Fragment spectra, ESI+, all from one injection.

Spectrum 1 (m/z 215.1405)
strong (>30%): 154.1242 [C9H16NO+ loss of CH3NO2]
medium (5-30%): 81.0710 [C6H9+ loss of C4H10N2O3] 91.0550 [C7H7+ loss of C3H12N2O3] 93.0698 [C7H9+ loss of C3H10N2O3] 95.0859 [C7H11+ loss of C3H8N2O3] 105.0362 109.1026 [C8H13+ loss of C2H6N2O3] 119.0869 [C9H11+ loss of CH8N2O3] 126.1291 [C8H16N+ loss of C2H3NO3] 136.1134 [C9H14N+ loss of CH5NO3] 137.0981 [C9H13O+ loss of CH6N2O2] 155.1277 172.1344 [C9H18NO2+ loss of HNCO]
weak (<5%): 67.0559 95.0504 108.0809 [C7H10N+ loss of C3H9NO3] 109.0659 111.0806 112.1136 117.0720 134.0961 152.1057 179.0038 197.0123
Assignment: Best ion formula, uncertain: C10H19N2O3+. Estimated probability 0.63. Retention time: 2.9 min.
Chance of each structure for C10H18N2O3 [M+H]+: 2-[1-[(carbamoylamino)methyl]cyclohexyl]acetic acid, NC(=O)NCC1(CC(=O)O)CCCCC1: 23%; other: 77%

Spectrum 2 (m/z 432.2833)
strong (>30%): 89.0607 [C4H9O2+ (piece *CCOCCO)] 133.0866 [C6H13O3+ (piece *CCOCCOCCO)] 177.1134 [C8H17O4+ (piece *CCOCCOCCOCCO)]
medium (5-30%): 87.0452 [C4H7O2+] 134.0897 221.1409 [C10H21O5+ (piece *CCOCCOCCOCCOCCO)] 231.0549 415.2553 [C18H39O10+ loss of NH3]
weak (<5%): 90.0643 107.0711 131.0714 175.0976 249.0666 265.1634 283.1786 327.2051 371.2282 372.2329
Assignment: Likely Nonaethylene glycol, OCCOCCOCCOCCOCCOCCOCCOCCOCCO (C18H38O10, [M+NH4]+). Likely class: Organooxygen compounds. Estimated probability 0.87. Retention time: 3.0 min.
Chance of each structure for C18H38O10 [M+NH4]+: Nonaethylene glycol, OCCOCCOCCOCCOCCOCCOCCOCCOCCO: 87%; other: 13%

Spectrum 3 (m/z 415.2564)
strong (>30%): 89.0602 [C4H9O2+ (piece *CCOCCO)] 133.0862 [C6H13O3+ (piece *CCOCCOCCO)] 239.1262
medium (5-30%): 87.0451 [C4H7O2+] 90.0639 149.0620 [C9H9O2+] 177.1108 [C8H17O4+ (piece *CCOCCOCCOCCO)] 202.1069 211.0753 231.0562 241.1039 249.0690 257.0745 259.0858 261.1006 356.1363 413.2155
weak (<5%): 239.0785 241.0834 285.0689 373.1346 413.1732
Assignment: Likely Nonaethylene glycol, OCCOCCOCCOCCOCCOCCOCCOCCOCCO (C18H38O10, [M+H]+). Likely class: Organooxygen compounds. Estimated probability 0.76. Retention time: 3.0 min.
Chance of each structure for C18H38O10 [M+H]+: Nonaethylene glycol, OCCOCCOCCOCCOCCOCCOCCOCCOCCO: 76%; other: 24%

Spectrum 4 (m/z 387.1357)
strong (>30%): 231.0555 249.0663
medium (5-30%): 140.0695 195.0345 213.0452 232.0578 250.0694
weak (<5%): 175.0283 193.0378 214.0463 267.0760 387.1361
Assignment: Likely metal adduct ion. Estimated probability 0.60. Retention time: 3.0 min.

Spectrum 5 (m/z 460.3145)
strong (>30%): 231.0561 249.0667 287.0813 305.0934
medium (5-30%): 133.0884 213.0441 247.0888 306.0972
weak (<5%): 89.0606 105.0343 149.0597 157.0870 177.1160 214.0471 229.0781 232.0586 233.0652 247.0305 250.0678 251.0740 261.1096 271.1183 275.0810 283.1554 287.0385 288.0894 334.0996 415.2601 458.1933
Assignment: Best ion formula, uncertain: C20H46NO10+. This scan alone may not settle the call. Some main peaks are unassigned, so the spectrum may be mixed. Retention time: 3.0 min.

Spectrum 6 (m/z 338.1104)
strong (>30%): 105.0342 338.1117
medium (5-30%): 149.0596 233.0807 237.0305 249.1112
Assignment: Tentatively Diethylene glycol dibenzoate, O=C(OCCOCCOC(=O)c1ccccc1)c1ccccc1 (C18H18O5, [M+Na]+). The selected precursor is its M+1 isotope peak. Estimated probability 0.59. Retention time: 3.1 min.

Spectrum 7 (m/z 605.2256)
strong (>30%): 365.1394 605.2259 [precursor]
medium (5-30%): 163.0765 [C10H11O2+] 167.0735 249.1123 250.1167 291.1224 292.1256 293.1393 337.1073 [C18H18NaO5+] 366.1462 445.1851
weak (<5%): 149.0592 181.0525 189.0500 193.0877 [C11H13O3+] 251.1211 261.1122 265.1360 267.1594 289.1084 289.1398 [C15H22NaO4+] 323.1494 397.1184 [C18H21O10+] 399.0721 [C18H16NaO9+] 446.1873
Assignment: Likely formula C28H38O13 ([M+Na]+, ion C28H38NaO13+). This scan alone may not settle the call. Estimated probability 0.85. Retention time: 3.1 min.

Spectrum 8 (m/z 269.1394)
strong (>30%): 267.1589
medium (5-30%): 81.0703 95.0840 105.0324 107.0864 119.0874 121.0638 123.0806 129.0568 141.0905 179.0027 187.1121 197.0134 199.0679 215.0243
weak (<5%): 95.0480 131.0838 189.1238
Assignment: Best ion formula, uncertain: C14H21O5+. This scan alone may not settle the call. Some main peaks are unassigned, so the spectrum may be mixed. Retention time: 3.2 min.

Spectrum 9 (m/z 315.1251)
strong (>30%): 105.0341 [C7H5O+] 149.0606 [C9H9O2+ loss of C9H10O3]
medium (5-30%): 150.0640
weak (<5%): 106.0373
Assignment: Likely Diethylene glycol dibenzoate, O=C(OCCOCCOC(=O)c1ccccc1)c1ccccc1 or a close isomer (C18H18O5, [M+H]+). Estimated probability 0.89. Retention time: 3.2 min.
Chance of each structure for C18H18O5 [M+H]+: Diethylene glycol dibenzoate, O=C(OCCOCCOC(=O)c1ccccc1)c1ccccc1: 48%; other: 52%

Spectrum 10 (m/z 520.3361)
strong (>30%): 89.0607 [C4H9O2+ (piece *CCOCCO)] 133.0868 [C6H13O3+ (piece *CCOCCOCCO)] 177.1131 [C8H17O4+ (piece *CCOCCOCCOCCO)]
medium (5-30%): 134.0892 221.1394 [C10H21O5+ (piece *CCOCCOCCOCCOCCO)] 337.1079 503.3099 [C22H47O12+ loss of NH3] 504.3141
weak (<5%): 87.0450 [C4H7O2+] 90.0634 107.0697 131.0694 175.0964 [C8H15O4+] 178.1156 219.1030 [C13H15O3+] 239.1513 265.1432 265.1655 267.1570 283.1701 291.1240 295.1528 327.2051 338.1116 415.2584 459.2860 [C20H43O11+ (piece *OCCOCCOCCOCCOCCOCCOCCOCCOCCOCCO)] 505.3174 517.2371 518.2291 520.3306 [precursor]
Assignment: Likely undecaethylene glycol, OCCOCCOCCOCCOCCOCCOCCOCCOCCOCCOCCO (C22H46O12, [M+NH4]+). Likely class: Organooxygen compounds. Estimated probability 0.84. Retention time: 3.2 min.
Chance of each structure for C22H46O12 [M+NH4]+: undecaethylene glycol, OCCOCCOCCOCCOCCOCCOCCOCCOCCOCCOCCO: 84%; other: 16%

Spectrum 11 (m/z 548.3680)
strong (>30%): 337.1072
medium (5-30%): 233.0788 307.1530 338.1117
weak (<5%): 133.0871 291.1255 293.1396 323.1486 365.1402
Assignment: Best ion formula, uncertain: C24H54NO12+. This scan alone may not settle the call. Some main peaks are unassigned, so the spectrum may be mixed. Retention time: 3.2 min.

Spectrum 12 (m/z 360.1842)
strong (>30%): 105.0339 [C7H5O+] 163.0764 [C10H11O2+ loss of C10H15NO3]
medium (5-30%): 149.0592 [C9H9O2+] 164.0797 167.0709 [C9H11O3+ loss of C11H15NO2]
weak (<5%): 106.0389 133.0638 137.0615 147.0458 162.0702 181.0524 197.0155 249.1105 327.0901
Assignment: Tentatively Di(propylene glycol) dibenzoate, CC(COCC(C)OC(=O)c1ccccc1)OC(=O)c1ccccc1 (C20H22O5, [M+NH4]+). Likely class: Benzene and substituted derivatives. Estimated probability 0.62. Retention time: 3.3 min.
Chance of each structure for C20H22O5 [M+NH4]+: Di(propylene glycol) dibenzoate, CC(COCC(C)OC(=O)c1ccccc1)OC(=O)c1ccccc1: 62%; 2-(2-benzoyloxypropoxy)propyl benzoate, CC(COC(=O)c1ccccc1)OCC(C)OC(=O)c1ccccc1: 14%; 2-(1-benzoyloxypropan-2-yloxy)propyl benzoate, CC(COC(=O)c1ccccc1)OC(C)COC(=O)c1ccccc1: 6%; 3-(3-benzoyloxypropoxy)propyl benzoate, O=C(OCCCOCCCOC(=O)c1ccccc1)c1ccccc1: 4%; other: 14%

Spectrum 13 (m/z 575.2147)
strong (>30%): 575.2145 [precursor]
medium (5-30%): 249.1149 [C14H17O4+] 250.1159 261.1118 265.1422 337.1070 [C18H18NaO5+] 365.1377 [C20H22NaO5+] 495.1605
weak (<5%): 149.0609 [C9H9O2+] 167.0722 [C9H11O3+] 173.0601 [C11H9O2+] 181.0521 [C9H9O4+] 219.1012 231.0680 [C13H11O4+] 233.0799 247.0941 [C12H16NaO4+] 251.1202 262.1122 263.0805 275.0809 285.0686 307.1564 338.1082 339.1152 366.1424 367.1510 [C20H24NaO5+] 397.1269 [C20H22NaO7+ loss of C7H14O5] 443.1728 496.1669 560.1896
Assignment: Likely Lyoniside, COc1cc(C2c3c(cc(OC)c(O)c3OC)CC(CO)C2COC2OCC(O)C(O)C2O)cc(OC)c1O or a close isomer (C27H36O12, [M+Na]+). Estimated probability 0.87. Retention time: 3.3 min.
Chance of each structure for C27H36O12 [M+Na]+: Lyoniside, COc1cc(C2c3c(cc(OC)c(O)c3OC)CC(CO)C2COC2OCC(O)C(O)C2O)cc(OC)c1O: 43%; other: 57%

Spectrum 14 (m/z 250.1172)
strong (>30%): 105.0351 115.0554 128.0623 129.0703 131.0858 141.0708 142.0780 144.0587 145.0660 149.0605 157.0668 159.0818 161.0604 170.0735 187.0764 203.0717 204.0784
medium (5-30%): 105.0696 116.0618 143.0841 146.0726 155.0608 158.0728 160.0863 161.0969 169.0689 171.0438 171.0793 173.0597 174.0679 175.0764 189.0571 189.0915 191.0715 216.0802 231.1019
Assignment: Best ion formula, uncertain: C14H17O4+. The selected precursor is its M+1 isotope peak. Estimated probability 0.85. Retention time: 3.3 min.

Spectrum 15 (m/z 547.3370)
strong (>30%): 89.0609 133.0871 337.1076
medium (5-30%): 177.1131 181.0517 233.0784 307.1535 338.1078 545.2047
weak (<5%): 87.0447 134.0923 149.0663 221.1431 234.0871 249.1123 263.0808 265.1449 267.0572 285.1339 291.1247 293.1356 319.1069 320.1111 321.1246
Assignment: Ion formula C24H51O13+; adduct and structure open. Retention time: 3.3 min.

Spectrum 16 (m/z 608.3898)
strong (>30%): 89.0605 [C4H9O2+] 133.0869 [C6H13O3+] 177.1136 [C8H17O4+] 267.1589 [C15H23O4+]
medium (5-30%): 87.0449 [C4H7O2+] 134.0896 175.1002 221.1397 [C10H21O5+] 268.1616 365.1406 591.3611 [C26H55O14+ loss of NH3] 592.3697 608.3908 [precursor]
weak (<5%): 131.0732 178.1163 265.1660 [C12H25O6+] 293.1396 309.1960 337.1091 353.2190 366.1464 503.3114 547.3408
Assignment: Tentatively HO-PEG13-OH, OCCOCCOCCOCCOCCOCCOCCOCCOCCOCCOCCOCCOCCO (C26H54O14, [M+NH4]+). Likely class: Organooxygen compounds. Estimated probability 0.62. Retention time: 3.4 min.
Chance of each structure for C26H54O14 [M+NH4]+: HO-PEG13-OH, OCCOCCOCCOCCOCCOCCOCCOCCOCCOCCOCCOCCOCCO: 62%; other: 38%

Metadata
Sample origin: Homo sapiens
MS platform: maXis
Preparation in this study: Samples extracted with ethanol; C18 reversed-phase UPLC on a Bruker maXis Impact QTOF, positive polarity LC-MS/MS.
Material: oral cavity swab
Clinical group: healthy late preterm infant
Method: C18 RP-UPLC maXis Impact positive mode
Keywords: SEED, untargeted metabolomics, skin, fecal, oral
